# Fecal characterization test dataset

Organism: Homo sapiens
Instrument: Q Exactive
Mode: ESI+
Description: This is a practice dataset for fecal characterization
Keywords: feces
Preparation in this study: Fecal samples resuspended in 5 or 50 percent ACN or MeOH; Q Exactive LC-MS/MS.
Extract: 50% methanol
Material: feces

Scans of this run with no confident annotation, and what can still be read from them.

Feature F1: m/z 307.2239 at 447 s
67.055 <23%> C5H7+, 69.070 <5%> C5H9+, 81.070 <30%> C6H9+, 93.070 <5%> C7H9+, 95.086 <35%> C7H11+,
107.085 <5%> C8H11+, 109.101 <23%> C8H13+, 123.117 <8%> C9H15+, 220.906 <13%>, 307.225 <100%> C17H32NaO3+ (precursor)
Annotation: Ion C17H32NaO3+, likely [M+Na]+ of C17H32O3; structure open. This ion alone may not settle the call. (p = 0.76)

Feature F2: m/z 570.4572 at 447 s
57.070 <23%> C4H9+, 71.086 <24%> C5H11+, 73.065 <6%> C4H9O+, 85.101 <16%> C6H13+, 89.060 <100%> C4H9O2+,
90.022 <4%>, 97.101 <4%>, 133.086 <51%> C6H13O3+, 140.012 <4%>, 177.112 <7%> C8H17O4+
Annotation: Tentatively CCCCCCCCCCCCCOCCOCCOCCOCCOCCOCCOCCOCCO or a related isomer (C29H60O9, [M+NH4]+). Likely class: Organooxygen compounds. (p = 0.54).
Candidates for C29H60O9 [M+NH4]+, with the chance of each: CCCCCCCCCCCCCOCCOCCOCCOCCOCCOCCOCCOCCO 0.54 | CC(C)CCCCCCCCCCOCCOCCOCCOCCOCCOCCOCCOCCO 0.05 | CCCCCCCCCCCC(C)OCCOCCOCCOCCOCCOCCOCCOCCO 0.04 | not listed 0.37

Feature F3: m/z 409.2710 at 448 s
57.070 <11%> C4H9+, 69.070 <11%> C5H9+, 71.086 <9%> C5H11+, 83.086 <14%> C6H11+, 97.101 <12%> C7H13+,
113.000 <75%> CH6O4P+, 123.044 <24%> C7H7O2+, 124.048 <14%>, 169.026 <100%> C4H10O5P+, 390.309 <10%>
Annotation: Ion C20H42O6P+, likely [M+H]+ of C20H41O6P; structure open. (p = 0.88).
Candidates for C20H41O6P [M+H]+, with the chance of each: CCCCCCCCCCCCCCCC1OCC(COP(=O)(O)OC)O1 (in silico) 0.19 | not listed 0.81

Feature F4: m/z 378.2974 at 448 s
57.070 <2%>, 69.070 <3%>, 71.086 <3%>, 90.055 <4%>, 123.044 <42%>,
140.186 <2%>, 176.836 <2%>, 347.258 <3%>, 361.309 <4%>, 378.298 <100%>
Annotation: By mass alone: 123.044 C7H7O2+, 90.055 C3H8NO2+, 71.086 C5H11+, 69.070 C5H9+, 57.070 C4H9+. Formula: undetermined. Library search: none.

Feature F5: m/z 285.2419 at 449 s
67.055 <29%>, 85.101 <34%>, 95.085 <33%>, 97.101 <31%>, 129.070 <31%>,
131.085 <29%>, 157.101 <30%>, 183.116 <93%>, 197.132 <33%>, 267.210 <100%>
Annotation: Ion formula C17H33O3+; adduct and structure open. This scan alone may not settle the call.

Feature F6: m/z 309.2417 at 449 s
71.086 <53%> C5H11+, 81.070 <39%> C6H9+, 93.070 <45%> C7H9+, 95.085 <35%> C7H11+, 99.080 <45%> C6H11O+,
107.085 <31%> C8H11+, 121.101 <34%> C9H13+, 135.117 <41%> C10H15+, 179.143 <100%> C12H19O+, 277.216 <40%> C18H29O2+ (CH4O lost)
Annotation: A weak lead: FA 18:3;O methyl ester, C19H32O3, [M+H]+. (p = 0.65)

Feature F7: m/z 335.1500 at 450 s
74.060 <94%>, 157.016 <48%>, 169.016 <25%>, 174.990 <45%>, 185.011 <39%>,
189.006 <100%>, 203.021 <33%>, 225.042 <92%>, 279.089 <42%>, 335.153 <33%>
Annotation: Reads as nickel adduct ion (NiC16H27N3O+). This scan alone may not settle the call. (p = 0.82)

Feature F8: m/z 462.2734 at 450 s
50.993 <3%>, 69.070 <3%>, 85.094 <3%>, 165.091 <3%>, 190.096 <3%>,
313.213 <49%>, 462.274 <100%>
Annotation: By mass alone: 165.091 C10H13O2+, 69.070 C5H9+. Formula: undetermined. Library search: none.

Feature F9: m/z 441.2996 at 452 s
81.070 <10%> C6H9+, 95.086 <13%> C7H11+, 107.085 <6%> C8H11+, 109.101 <7%> C8H13+, 123.117 <6%> C9H15+,
149.096 <14%> C10H13O+, 151.075 <100%> C9H11O2+, 161.133 <19%> C12H17+, 189.091 <8%> C12H13O2+, 191.106 <22%> C12H15O2+
Annotation: Tentatively 13'-carboxy-gamma-tocotrienol, CC(=CCCC(C)=CCCC1(C)CCc2cc(O)c(C)c(C)c2O1)CCC=C(C)C(=O)O or a related isomer (C28H40O4, [M+H]+). Likely class: Prenol lipids. (p = 0.52).
Candidates for C28H40O4 [M+H]+, with the chance of each: 13'-carboxy-gamma-tocotrienol, CC(=CCCC(C)=CCCC1(C)CCc2cc(O)c(C)c(C)c2O1)CCC=C(C)C(=O)O 0.41 | CC(=CCCC(C)=CCCC1(C)CCc2c(C)c(O)cc(C)c2O1)CCC=C(C)C(=O)O 0.05 | not listed 0.54

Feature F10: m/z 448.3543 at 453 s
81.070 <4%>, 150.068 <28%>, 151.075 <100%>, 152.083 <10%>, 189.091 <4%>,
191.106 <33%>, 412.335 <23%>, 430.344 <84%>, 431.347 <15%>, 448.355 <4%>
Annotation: Mass differences fit H2O to 430.344. Formula candidates: C24H51NO4P+ (78% of fragment height); C26H46N3O3+ (77% of fragment height). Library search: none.

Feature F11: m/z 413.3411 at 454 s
81.070 <24%> C6H9+, 104.053 <33%>, 113.000 <28%>, 150.059 <38%>, 151.075 <100%> C9H11O2+,
161.096 <39%> C11H13O+, 175.112 <78%> C12H15O+, 189.127 <58%> C13H17O+, 191.107 <27%> C12H15O2+, 413.340 <30%> C28H45O2+ (precursor)
Annotation: Tentatively CC(C)=CCCC(C)CCCC(C)=CCCC1(C)CCc2cc(O)c(C)c(C)c2O1 or a related isomer (C28H44O2, [M+H]+). Likely class: Prenol lipids. (p = 0.51).
Candidates for C28H44O2 [M+H]+, with the chance of each: CC(C)=CCCC(C)CCCC(C)=CCCC1(C)CCc2cc(O)c(C)c(C)c2O1 0.36 | CC(=CCCC1(C)CCc2c(C)c(O)cc(C)c2O1)CCC=C(C)CCCC(C)C 0.21 | C=CC(C(C)CCC=C(C)CCCC(C)C)C1(C)CCc2c(C)c(O)cc(C)c2O1 0.05 | not listed 0.38

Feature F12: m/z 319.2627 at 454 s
67.055 <37%> C5H7+, 81.070 <46%> C6H9+, 93.070 <65%> C7H9+, 95.086 <63%> C7H11+, 107.085 <61%> C8H11+,
109.101 <31%> C8H13+, 121.101 <92%> C9H13+, 135.117 <63%> C10H15+, 163.148 <37%> C12H19+, 319.263 <100%> C21H35O2+ (precursor)
Annotation: A weak lead: FA 20:3;O methyl ester, C21H36O3, [M+H-H2O]+. (p = 0.72)

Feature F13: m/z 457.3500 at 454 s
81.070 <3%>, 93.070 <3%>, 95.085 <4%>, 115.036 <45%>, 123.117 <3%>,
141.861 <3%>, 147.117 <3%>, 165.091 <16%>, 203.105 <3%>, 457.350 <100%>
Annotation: Tentative composition C26H49O6+. This scan alone may not settle the call.

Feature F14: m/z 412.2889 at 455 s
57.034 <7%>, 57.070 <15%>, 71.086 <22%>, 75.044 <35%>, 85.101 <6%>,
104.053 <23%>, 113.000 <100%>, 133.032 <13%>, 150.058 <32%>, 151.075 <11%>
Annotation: By mass alone: 85.101 C6H13+, 75.044 C3H7O2+, 71.086 C5H11+, 57.070 C4H9+, 57.034 C3H5O+. Formula: undetermined. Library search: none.

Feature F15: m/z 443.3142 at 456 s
81.070 <8%> C6H9+, 95.086 <19%> C7H11+, 109.101 <11%> C8H13+, 121.101 <7%> C9H13+, 150.068 <8%>,
151.075 <100%> C9H11O2+, 152.079 <9%>, 189.091 <10%> C12H13O2+, 191.107 <24%> C12H15O2+, 443.309 <8%>
Annotation: Tentatively COc1cc(C)c2c(c1)CCC(C)(CCC=C(C)CCC=C(C)CCCC(C)C(=O)O)O2 or a related isomer (C28H42O4, [M+H]+). Likely class: Prenol lipids. (p = 0.52).
Candidates for C28H42O4 [M+H]+, with the chance of each: CC(=CCCC1(C)CCc2c(C)c(O)cc(C)c2O1)CCC=C(C)CCCC(C)C(=O)O 0.14 | CC(=CCCC1(C)CCc2cc(O)c(C)c(C)c2O1)CCC=C(C)CCCC(C)C(=O)O (in silico) 0.10 | COC(=O)C(C)CCCC(C)=CCCC(C)=CCCC1(C)CCc2cc(O)cc(C)c2O1 0.08 | COc1cc(C)c2c(c1)CCC(C)(CCC=C(C)CCC=C(C)CCCC(C)C(=O)O)O2 0.07 | not listed 0.61

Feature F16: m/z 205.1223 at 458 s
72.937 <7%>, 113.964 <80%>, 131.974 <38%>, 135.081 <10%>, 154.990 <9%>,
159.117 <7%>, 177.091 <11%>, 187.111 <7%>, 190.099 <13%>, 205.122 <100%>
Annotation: Likely inorganic or metal-containing ion. (p = 0.80)

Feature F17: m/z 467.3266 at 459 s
130.065 <7%> C9H8N+, 132.081 <2%>, 144.081 <4%> C10H10N+, 146.060 <15%> C9H8NO+, 159.092 <38%> C10H11N2+,
188.071 <100%> C11H10NO2+, 189.074 <6%>, 205.097 <33%> C11H13N2O2+, 421.321 <5%> C28H41N2O+ (CH2O2 lost), 467.324 <4%> C29H43N2O3+ (precursor)
Annotation: A weak lead: FA 18:2 amide of tryptophan, C29H42N2O3, [M+H]+. (p = 0.70)

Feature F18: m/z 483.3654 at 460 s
82.934 <1%>, 104.107 <1%>, 115.037 <46%> C3H8NaO3+, 391.318 <2%>, 433.796 <1%>,
483.366 <100%> C26H52NaO6+ (precursor)
Annotation: Tentative composition C26H52NaO6+. This scan alone may not settle the call. (p = 0.77).
Candidates for C26H52O6 [M+Na]+, with the chance of each: 2-(hydroxymethyl)-6-icosoxyoxane-3,4,5-triol, CCCCCCCCCCCCCCCCCCCCOC1OC(CO)C(O)C(O)C1O 0.09 | 2-[2-[2-(2-hydroxyethoxy)ethoxy]ethoxy]ethyl octadecanoate, CCCCCCCCCCCCCCCCCC(=O)OCCOCCOCCOCCO 0.04 | not listed 0.87

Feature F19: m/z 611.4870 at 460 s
67.055 <45%> C5H7+, 81.070 <43%> C6H9+, 95.086 <53%> C7H11+, 107.085 <46%> C8H11+, 109.101 <47%> C8H13+,
121.101 <64%> C9H13+, 135.117 <84%> C10H15+, 149.132 <29%> C11H17+, 277.215 <100%> C18H29O2+, 295.227 <29%> C18H31O3+
Annotation: Tentative composition C36H67O7+. (p = 0.77).
Candidates for C36H68O8 [M+H-H2O]+, with the chance of each: CCCCCC=CCC(O)C(O)CCCCCCCC(=O)OC(CCCCCCCC(=O)O)C(O)CCCCCCCCO (in silico) 0.07 | CCCCCC=CCC(O)C(O)CCCCCCCC(=O)OC(CCCCCCCC(=O)O)C(O)CC(O)CCCCCC (in silico) 0.06 | not listed 0.87

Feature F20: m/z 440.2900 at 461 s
81.070 <11%> C6H9+, 107.086 <10%> C8H11+, 109.101 <28%> C8H13+, 121.102 <21%> C9H13+, 133.101 <9%> C10H13+,
191.179 <13%> C14H23+, 201.163 <8%> C15H21+, 203.180 <12%> C15H23+, 277.214 <23%>, 440.289 <100%> C26H38N3O3+ (precursor)
Annotation: Tentative composition C26H38N3O3+. (p = 0.53)

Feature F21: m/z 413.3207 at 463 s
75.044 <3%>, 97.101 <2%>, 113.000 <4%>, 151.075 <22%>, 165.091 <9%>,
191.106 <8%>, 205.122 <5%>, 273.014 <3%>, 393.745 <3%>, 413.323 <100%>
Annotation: By mass alone: 97.101 C7H13+, 75.044 C3H7O2+. Formula: undetermined. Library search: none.

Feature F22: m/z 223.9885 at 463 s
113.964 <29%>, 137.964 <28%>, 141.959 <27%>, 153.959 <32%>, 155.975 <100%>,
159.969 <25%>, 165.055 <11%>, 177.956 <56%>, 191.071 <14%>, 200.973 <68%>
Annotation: Likely inorganic or metal-containing ion. (p = 0.80)

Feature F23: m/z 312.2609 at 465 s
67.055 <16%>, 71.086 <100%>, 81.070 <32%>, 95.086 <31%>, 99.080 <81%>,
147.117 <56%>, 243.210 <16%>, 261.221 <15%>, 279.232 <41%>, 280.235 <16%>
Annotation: A weak lead: FA 18:2;O methyl ester, C19H34O3, [M+H]+. What was isolated is the M+1 isotope of that ion. (p = 0.51)

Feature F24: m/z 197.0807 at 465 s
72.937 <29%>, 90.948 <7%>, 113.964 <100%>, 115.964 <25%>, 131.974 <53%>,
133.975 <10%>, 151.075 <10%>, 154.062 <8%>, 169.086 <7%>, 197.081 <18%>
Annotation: Ion C10H13O4+, likely [M+H]+ of C10H12O4; structure open. Much of the strong signal is not assigned to this ion.

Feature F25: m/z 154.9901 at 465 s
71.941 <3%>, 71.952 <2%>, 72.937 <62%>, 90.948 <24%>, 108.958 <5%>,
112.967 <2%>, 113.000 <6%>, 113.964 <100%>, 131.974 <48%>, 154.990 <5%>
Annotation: Likely inorganic or metal-containing ion. (p = 0.80)

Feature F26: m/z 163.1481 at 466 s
72.937 <41%>, 81.070 <84%> C6H9+ (C6H10 lost), 95.086 <43%> C7H11+ (C5H8 lost), 100.024 <38%>, 107.085 <68%> C8H11+ (C4H8 lost),
113.964 <100%>, 121.101 <58%> C9H13+ (C3H6 lost), 131.974 <51%>, 140.973 <49%>, 163.148 <74%> C12H19+ (precursor)
Annotation: Ion formula C12H19+; adduct and structure open. (p = 0.99)

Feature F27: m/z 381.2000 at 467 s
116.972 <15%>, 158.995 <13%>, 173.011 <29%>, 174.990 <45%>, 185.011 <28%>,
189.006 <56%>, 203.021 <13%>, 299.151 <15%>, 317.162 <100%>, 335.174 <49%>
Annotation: Formula: undetermined. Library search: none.

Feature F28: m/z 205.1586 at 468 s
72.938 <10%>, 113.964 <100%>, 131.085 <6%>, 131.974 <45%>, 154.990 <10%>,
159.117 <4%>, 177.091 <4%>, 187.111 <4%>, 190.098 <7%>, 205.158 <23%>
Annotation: Ion formula C14H21O+; adduct and structure open. Much of the strong signal is not assigned to this ion.

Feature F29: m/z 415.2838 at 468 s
81.070 <8%> C6H9+, 135.117 <10%> C10H15+, 151.075 <100%> C9H11O2+, 152.079 <8%>, 177.092 <13%> C11H13O2+,
177.127 <9%> C12H17O+, 189.091 <10%> C12H13O2+, 191.107 <37%> C12H15O2+, 205.122 <18%> C13H17O2+, 264.269 <8%>
Annotation: Ion C26H39O4+, likely [M+H]+ of C26H38O4; structure open. Likely class: Prenol lipids. (p = 0.89).
Candidates for C26H38O4 [M+H]+, with the chance of each: COC(=O)CCC(C)=CCCC(C)=CCCC1(C)CCc2cc(O)c(C)c(C)c2O1 (in silico) 0.15 | 11'-Carboxy-alpha-tocotrienol, CC(=CCCC1(C)CCc2c(C)c(O)c(C)c(C)c2O1)CCC=C(C)CCC(=O)O 0.05 | COC(=O)CCC(C)=CCCC(C)=CCCC1(C)CCc2cc(OC)cc(C)c2O1 (in silico) 0.03 | not listed 0.77

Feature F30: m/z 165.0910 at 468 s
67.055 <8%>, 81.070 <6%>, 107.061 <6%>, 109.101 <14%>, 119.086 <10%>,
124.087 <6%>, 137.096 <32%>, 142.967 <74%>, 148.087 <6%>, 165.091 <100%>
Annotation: Ion formula C10H13O2+; adduct and structure open.

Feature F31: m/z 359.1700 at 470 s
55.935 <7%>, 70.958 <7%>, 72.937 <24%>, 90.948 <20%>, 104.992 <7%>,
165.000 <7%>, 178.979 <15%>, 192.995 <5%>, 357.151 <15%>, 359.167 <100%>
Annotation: Reads as iron adduct ion (FeC17H35O2S+). (p = 0.77)

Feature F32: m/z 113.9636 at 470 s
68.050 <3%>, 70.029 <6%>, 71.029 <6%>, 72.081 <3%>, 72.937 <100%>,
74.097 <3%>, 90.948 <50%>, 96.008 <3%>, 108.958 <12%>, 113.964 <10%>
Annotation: Reads as iron adduct ion (FeC2H4NO+). (p = 0.97)

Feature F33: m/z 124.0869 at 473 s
55.055 <4%> C4H7+ (C2H3N3 lost), 67.055 <6%> C5H7+ (CH3N3 lost), 69.070 <8%> C5H9+ (CHN3 lost), 79.055 <3%>, 81.070 <22%>,
82.073 <2%>, 83.060 <5%> C4H7N2+ (C2H3N lost), 95.086 <3%>, 107.061 <3%> C6H7N2+ (NH3 lost), 124.087 <100%> C6H10N3+ (precursor)
Annotation: Ion formula C6H10N3+; adduct and structure open. (p = 1.00)

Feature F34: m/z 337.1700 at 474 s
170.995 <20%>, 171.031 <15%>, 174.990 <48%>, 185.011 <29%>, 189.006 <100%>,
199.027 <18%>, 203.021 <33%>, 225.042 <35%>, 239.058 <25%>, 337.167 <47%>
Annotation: Reads as nickel adduct ion (NiC15H35O2S+). (p = 0.66)
